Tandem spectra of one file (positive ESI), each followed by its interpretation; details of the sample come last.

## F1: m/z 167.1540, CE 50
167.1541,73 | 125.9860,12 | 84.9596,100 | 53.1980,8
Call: Reads as inorganic or metal-containing ion. A better scan would help confirm this. The spectrum may be mixed. Eluted at 11.2 min.

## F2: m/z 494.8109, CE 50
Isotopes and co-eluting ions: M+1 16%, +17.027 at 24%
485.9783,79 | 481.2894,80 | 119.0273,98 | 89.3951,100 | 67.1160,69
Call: Reads as inorganic or metal-containing ion. A better scan would help confirm this. Eluted at 11.2 min.

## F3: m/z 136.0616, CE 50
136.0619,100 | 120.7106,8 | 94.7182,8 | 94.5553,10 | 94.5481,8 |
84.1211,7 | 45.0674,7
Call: Ion formula C5H6N5+; adduct and structure open. A better scan would help confirm this. Eluted at 11.2 min.

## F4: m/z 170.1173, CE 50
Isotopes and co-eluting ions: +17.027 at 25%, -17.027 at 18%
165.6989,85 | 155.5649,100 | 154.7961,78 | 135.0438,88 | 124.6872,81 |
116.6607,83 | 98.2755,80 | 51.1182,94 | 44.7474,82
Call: Ion formula C9H16NO2+; adduct and structure open. A better scan would help confirm this. Some main peaks are unassigned, so the spectrum may be mixed. Eluted at 11.3 min.

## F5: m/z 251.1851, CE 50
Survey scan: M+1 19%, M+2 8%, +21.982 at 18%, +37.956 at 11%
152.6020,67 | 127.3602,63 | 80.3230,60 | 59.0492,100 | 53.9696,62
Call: Ion formula C12H27O5+; adduct and structure open. A better scan would help confirm this. Some main peaks are unassigned, so the spectrum may be mixed. Eluted at 11.3 min.

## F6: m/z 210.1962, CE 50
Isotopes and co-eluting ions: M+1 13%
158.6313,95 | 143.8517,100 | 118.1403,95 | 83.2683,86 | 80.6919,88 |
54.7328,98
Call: Tentative composition C12H24N3+. A better scan would help confirm this. Some main peaks are unassigned, so the spectrum may be mixed. Eluted at 11.3 min.

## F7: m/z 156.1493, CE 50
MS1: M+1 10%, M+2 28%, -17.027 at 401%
150.9550,23 | 113.1074,100 [C6H13N2+ (loss of C2H5N)] | 64.9841,26
Call: Ion C8H18N3+, likely [M+H]+ of C8H17N3; structure open. Eluted at 11.3 min.

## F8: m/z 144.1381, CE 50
130.8407,15 | 126.0554,20 | 96.0449,18 | 72.0808,100 [C4H10N+ (loss of C4H8O)] | 71.0761,14 |
56.0228,14
Call: Ion C8H18NO+, likely [M+H]+ of C8H17NO; structure open. The spectrum may be mixed. Eluted at 11.3 min.

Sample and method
Species: Homo sapiens (uninfected)
Mass spectrometer: Thermo Orbitrap Exploris 240
Sample metadata: time: 12 h; material: red blood cells; dose: 41 µM; health: uninfected; chromatography: HILIC; Atlantis Premier BEH Z-HILIC (100 x 2.1mm, 1.7um)
Study: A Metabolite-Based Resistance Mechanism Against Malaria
